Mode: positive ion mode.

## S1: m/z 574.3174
VS (> 50 %): 184.0744. M (5–20 %): 104.1093,126.0217,145.1060,171.1246,173.0204 [C3H10O6P+],185.0769,187.1539,253.1929,389.2966,390.3144 [C21H45NO3P+],502.3020,520.3067 [C25H47NO8P+],572.3784.
Assignment: Best ion formula, uncertain: C28H49NO9P+. A better scan would help confirm this. Retention 376 s.

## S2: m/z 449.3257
VS (> 50 %): 253.1946,413.3057 [C27H41O3+]. S (20–50 %): 145.1027 [C11H13+],159.1193,171.1186 [C13H15+],199.1476 [C15H19+],201.1665,213.1638 [C16H21+],215.1806 [C16H23+],227.1821 [C17H23+],255.2115 [C19H27+],281.2260,395.2906 [C27H39O2+],414.3068.
Assignment: [M+H-H2O]+ of C27H46O6; probably CC(CCCC(CO)C(=O)O)C1CCC2C3C(O)CC4CC(O)CCC4(C)C3CC(O)C12C or a near isomer. Retention 300 s.

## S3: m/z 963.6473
VS (> 50 %): 341.3018 [C21H41O3+],482.3236. S (20–50 %): 342.3055,464.3102. M (5–20 %): 310.2920,341.2242,342.2751,421.2638,461.2865,465.3016,482.2720,483.3295,526.2931,527.3060.
Assignment: Best ion formula, uncertain: C46H97N2O14P2+. Retention 381 s.

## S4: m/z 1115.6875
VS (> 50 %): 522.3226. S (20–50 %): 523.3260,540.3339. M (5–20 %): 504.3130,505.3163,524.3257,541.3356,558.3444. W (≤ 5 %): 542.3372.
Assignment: The ion is C58H103N2O14S2+. Much of the strong signal is not assigned to this ion. Retention 288 s.

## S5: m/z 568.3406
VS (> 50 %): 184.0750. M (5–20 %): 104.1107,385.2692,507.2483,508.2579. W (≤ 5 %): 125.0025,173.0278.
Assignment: A weak lead: LPC 22:6, C30H50NO7P, [M+H]+. Retention 350 s.

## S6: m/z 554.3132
VS (> 50 %): 126.0240,251.1790 [C19H23+],504.3109,522.3201. S (20–50 %): 159.1178 [C12H15+],161.1350 [C9H21S+],201.1650 [C15H21+],215.1798 [C16H23+],236.0592 [C8H14NO5S+],253.1945 [C19H25+],255.2086 [C19H27+],283.2397 [C21H31+],323.2710 [C24H35+],379.2963 [C27H39O+].
Assignment: Best ion formula, uncertain: C29H48NO7S+. A better scan would help confirm this. Retention 286 s.

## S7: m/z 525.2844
VS (> 50 %): 427.3163 [C26H44NaO3+]. S (20–50 %): 425.2991,428.3183,445.3283 [C26H46NaO4+]. M (5–20 %): 426.3060,427.2326,429.3301 [C26H46NaO3+],446.3294. W (≤ 5 %): 135.1158,201.1717,428.2559,443.2855 [C24H43O5S+].
Assignment: Ion C26H46NaO7S+, likely [M+Na]+ of C26H46O7S; structure open. Likely class: Steroids and steroid derivatives. A better scan would help confirm this. Retention 304 s.

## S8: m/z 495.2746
VS (> 50 %): 379.2961. S (20–50 %): 173.0977 [C12H13O+],321.2553 [C24H33+],380.3009,397.3104 [C27H41O2+],415.3216 [C27H43O3+]. M (5–20 %): 131.0882 [C7H15S+],209.1323 [C16H17+],223.1515 [C14H23S+],243.2151 [C15H31S+],267.1743 [C19H23O+],322.2585,398.3126,477.2635 [C27H41O5S+].
Assignment: Best ion formula, uncertain: C27H43O6S+. A better scan would help confirm this. Retention 324 s.

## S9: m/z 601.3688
VS (> 50 %): 199.0215 [C6H8NaO6+],217.0329. S (20–50 %): 163.0043. M (5–20 %): 104.1110,147.1185 [C11H15+],159.1220,164.9209,181.0145 [C8H5O5+],184.0649,198.9786,200.0186,339.2859 [C19H40NaO3+],367.2237 [C22H32NaO3+],481.3391.
Assignment: Best ion formula, uncertain: C33H54NaO8+. Retention 377 s.

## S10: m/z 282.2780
VS (> 50 %): 282.2783 [precursor]. S (20–50 %): 252.2663 [C17H34N+],264.2705 [C18H34N+]. M (5–20 %): 95.0883,97.1086,109.1087,170.1870,253.2703,262.2531,265.2619. W (≤ 5 %): 124.1146,135.0825,254.2891,264.2098.
Assignment: Ion C18H36NO+, likely [M+H]+ of C18H35NO; structure open. A better scan would help confirm this. Retention 322 s.

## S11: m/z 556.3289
VS (> 50 %): 126.0251,321.2538,439.3152,502.2964 [C29H44NO4S+]. S (20–50 %): 142.9390,175.1482 [C13H19+],215.1803 [C16H23+],236.0603 [C8H14NO5S+],253.1960,349.2889,503.3033 [C26H47O7S+],504.3011,520.3088 [C29H46NO5S+],522.3228.
Assignment: Ion C29H50NO7S+, likely [M+H]+ of C29H49NO7S; structure open. A better scan would help confirm this. Retention 310 s.
Possible structures for C29H49NO7S [M+H]+ (probability): CC(C(=O)CCC(C)C1CCC2C3C(O)CC4CC(O)CCC4(C)C3CCC12C)C(=O)NCCS(=O)(=O)O (in silico), p=0.20 | something else, p=0.80

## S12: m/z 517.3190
VS (> 50 %): 184.0715,463.2878. S (20–50 %): 145.1032,213.1697,227.1830,255.2130,365.3181,383.3297,464.2954. M (5–20 %): 157.1043,159.1178,384.3289,463.2285,465.2903.
Assignment: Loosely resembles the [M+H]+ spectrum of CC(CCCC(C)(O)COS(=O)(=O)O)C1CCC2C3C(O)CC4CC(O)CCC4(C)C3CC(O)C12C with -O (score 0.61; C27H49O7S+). Neutral losses: 3 H2O to 463.2878. Retention 327 s.

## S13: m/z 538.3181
VS (> 50 %): 126.0249,199.1481 [C15H19+]. S (20–50 %): 105.0736 [C5H13S+],131.0881 [C7H15S+],145.1051 [C8H17S+],157.1017 [C12H13+],159.1194 [C9H19S+],161.1321 [C12H17+],185.1336 [C14H17+],187.1482 [C14H19+],211.1514 [C13H23S+],236.0609 [C8H14NO5S+],253.1924,502.2984 [C29H44NO4S+].
Assignment: Best ion formula, uncertain: C29H48NO6S+. Another ion of the same compound would help confirm this. Retention 286 s.

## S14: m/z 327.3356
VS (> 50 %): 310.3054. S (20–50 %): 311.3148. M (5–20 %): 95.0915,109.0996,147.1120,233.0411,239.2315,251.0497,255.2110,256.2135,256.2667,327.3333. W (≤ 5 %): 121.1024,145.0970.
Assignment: The ion is C20H43N2O+. A better scan would help confirm this. Retention 334 s.

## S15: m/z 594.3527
VS (> 50 %): 535.2797 [C27H45NaO7P+]. S (20–50 %): 104.1094,146.9855 [C4H4O4P+],536.2808. M (5–20 %): 105.1133,389.3035,594.3568 [precursor]. W (≤ 5 %): 148.0037,367.3314,390.3166,411.2843,537.2689.
Assignment: A weak lead: LPC 22:4, C30H54NO7P, [M+Na]+. Retention 368 s.

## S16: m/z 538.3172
VS (> 50 %): 421.3056. S (20–50 %): 422.3120 [C25H44NO2S+],439.3153. M (5–20 %): 95.0874,126.0253,161.1302,173.1319 [C13H17+],215.1786 [C16H23+],236.0539,253.1914,321.2556 [C24H33+],403.2962,440.3178,502.2907.
Assignment: Best ion formula, uncertain: C29H48NO6S+. A better scan would help confirm this. Retention 309 s.

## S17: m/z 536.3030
VS (> 50 %): 126.0253. S (20–50 %): 145.1022 [C11H13+],161.1351 [C9H21S+],173.0971 [C12H13O+],201.1658,209.1324 [C16H17+],248.0922 [C13H14NO4+],251.1792 [C19H23+],267.1779,297.2151,365.2787,367.2945,393.2809,411.2903.
Assignment: Best ion formula, uncertain: C29H46NO6S+. A better scan would help confirm this. Retention 302 s.

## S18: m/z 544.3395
VS (> 50 %): 184.0746. S (20–50 %): 483.2467. M (5–20 %): 104.1094,146.9832 [C4H4O4P+],185.0774,337.2708 [C21H37O3+],484.2478.
Assignment: Probably LPC 20:4, C28H50NO7P, as [M+H]+. Retention 343 s.

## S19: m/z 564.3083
VS (> 50 %): 148.0043,505.2313 [C25H39NaO7P+],528.3085. S (20–50 %): 104.1102,529.2823,529.3146. M (5–20 %): 142.9371,146.9794,161.1346,164.1531,184.0746,461.2090 [C23H35NaO6P+],506.2429,546.3139.
Assignment: Probably LPC 20:5, C28H48NO7P, as [M+Na]+. A better scan would help confirm this. Retention 332 s.

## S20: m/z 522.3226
VS (> 50 %): 126.0255,201.1652,215.1781 [C16H23+],227.1816,255.2124. S (20–50 %): 159.1199 [C9H19S+],161.1342 [C12H17+],175.1479 [C13H19+],187.1484 [C14H19+],213.1631 [C16H21+],236.0555,253.1979,379.2985 [C27H39O+],504.3042.
Assignment: Ion C29H48NO5S+, likely [M+H-2H2O]+ of C29H51NO7S; structure open. Likely class: Steroids and steroid derivatives. Retention 288 s.
Possible structures for C29H51NO7S [M+H-2H2O]+ (probability): CC(CCC(O)C(C)C(=O)NCCS(=O)(=O)O)C1CCC2C3C(O)CC4CC(O)CCC4(C)C3CCC12C (in silico), p=0.11 | something else, p=0.89

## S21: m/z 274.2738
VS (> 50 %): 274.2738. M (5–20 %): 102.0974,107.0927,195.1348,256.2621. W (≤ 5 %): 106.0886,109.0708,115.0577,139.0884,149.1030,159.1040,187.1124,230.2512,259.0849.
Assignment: Best ion formula, uncertain: C16H36NO2+. Retention 286 s.

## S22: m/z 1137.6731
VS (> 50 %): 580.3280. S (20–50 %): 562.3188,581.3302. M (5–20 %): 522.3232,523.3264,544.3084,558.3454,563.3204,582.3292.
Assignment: Best ion formula, uncertain: C58H102N2NaO14S2+. Much of the strong signal is not assigned to this ion. Retention 294 s.

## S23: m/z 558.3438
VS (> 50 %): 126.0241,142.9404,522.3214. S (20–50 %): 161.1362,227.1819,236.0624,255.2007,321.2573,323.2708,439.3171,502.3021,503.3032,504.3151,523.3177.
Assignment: The ion is C29H52NO7S+. Retention 312 s.

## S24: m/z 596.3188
VS (> 50 %): 148.0062 [C4H6NO3S+],542.2869. S (20–50 %): 560.3009,578.3131 [C29H49NNaO7S+]. M (5–20 %): 149.9997,253.2002 [C16H29S+],524.2745,540.2643 [C25H43NNaO8S+],543.2914,553.2554,555.2637,559.2917,561.2928,573.2896.
Assignment: Tentatively CC(CCC(O)C(C)C(=O)NCCS(=O)(=O)O)C1CCC2C3C(O)CC4CC(O)CCC4(C)C3CC(O)C12C or a related isomer (C29H51NO8S, [M+Na]+). Likely class: Steroids and steroid derivatives. Retention 320 s.
Possible structures for C29H51NO8S [M+Na]+ (probability): CC(CCC(O)C(C)C(=O)NCCS(=O)(=O)O)C1CCC2C3C(O)CC4CC(O)CCC4(C)C3CC(O)C12C, p=0.22 | something else, p=0.78

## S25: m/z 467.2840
VS (> 50 %): 351.3020. S (20–50 %): 145.1022 [C11H13+],147.1154 [C11H15+],159.1184 [C12H15+],187.1510 [C11H23S+],213.1670 [C13H25S+],243.2058,253.1938 [C19H25+],255.2090 [C19H27+],369.3139 [C26H41O+]. M (5–20 %): 171.1179 [C13H15+],173.1355 [C10H21S+],199.1499,352.3113.
Assignment: Ion C26H43O5S+, likely [M+H-2H2O]+ of C26H46O7S; structure open. Retention 311 s.

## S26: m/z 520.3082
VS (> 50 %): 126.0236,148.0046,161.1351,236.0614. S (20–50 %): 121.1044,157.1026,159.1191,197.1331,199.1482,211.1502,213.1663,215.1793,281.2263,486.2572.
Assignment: Formula candidates: C29H46NO5S+ (score 0.30, explains 87%). Retention 286 s.

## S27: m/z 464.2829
VS (> 50 %): 159.1211 [C9H19S+],187.1511 [C11H23S+],213.1684 [C13H25S+],253.1938 [C19H25+],321.2606. S (20–50 %): 135.1189,147.1185 [C11H15+],171.1185,201.1654,215.1770,225.1656,227.1782 [C17H23+],239.1776 [C18H23+],241.1942 [C18H25+].
Assignment: [M+H-2H2O]+ of C26H45NO6S, probably Taurodeoxycholic acid, CC(CCC(=O)NCCS(=O)(=O)O)C1CCC2C3CCC4CC(O)CCC4(C)C3CC(O)C12C. Likely class: Steroids and steroid derivatives. A better scan would help confirm this. Retention 283 s.
Possible structures (probability): Taurodeoxycholic acid, CC(CCC(=O)NCCS(=O)(=O)O)C1CCC2C3CCC4CC(O)CCC4(C)C3CC(O)C12C as [M+H-2H2O]+, p=0.75 | CC(CCC(=O)NCCS(=O)(=O)O)C1CCC2C3CC=C4CC(O)CCC4(C)C3CCC12C as [M+H-H2O]+, p=0.04 | CC(CCC(=O)NCCS(=O)(=O)O)C1CCC2C1C(C)CC1C2C(O)CC2CC(O)CCC21C as [M+H-2H2O]+, p=0.03 | something else, p=0.18

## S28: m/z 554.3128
VS (> 50 %): 126.0240,251.1779 [C19H23+]. S (20–50 %): 105.0743 [C5H13S+],131.0870 [C10H11+],155.0903 [C9H15S+],157.1044 [C9H17S+],201.1632 [C15H21+],209.1273,211.1469 [C16H19+],236.0576,279.2122,319.2433 [C21H35S+],347.2757,518.2917 [C29H44NO5S+].
Assignment: The ion is C29H48NO7S+. Retention 316 s.

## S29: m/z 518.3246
VS (> 50 %): 184.0748. S (20–50 %): 104.1109. M (5–20 %): 185.0836,258.1036,383.3312,457.2351,458.2356,500.3149 [C26H47NO6P+]. W (≤ 5 %): 123.1174 [C9H15+],161.1285,518.3207 [precursor].
Assignment: Ion C26H49NO7P+, likely [M+H]+ of C26H48NO7P; structure open. Retention 332 s.

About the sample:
Source given for the study: animalia
Mass spectrometer: maXis
Preparation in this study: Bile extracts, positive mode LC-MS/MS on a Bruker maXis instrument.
Method: positive mode LC-MS/MS, maXis
Material: bile
Title: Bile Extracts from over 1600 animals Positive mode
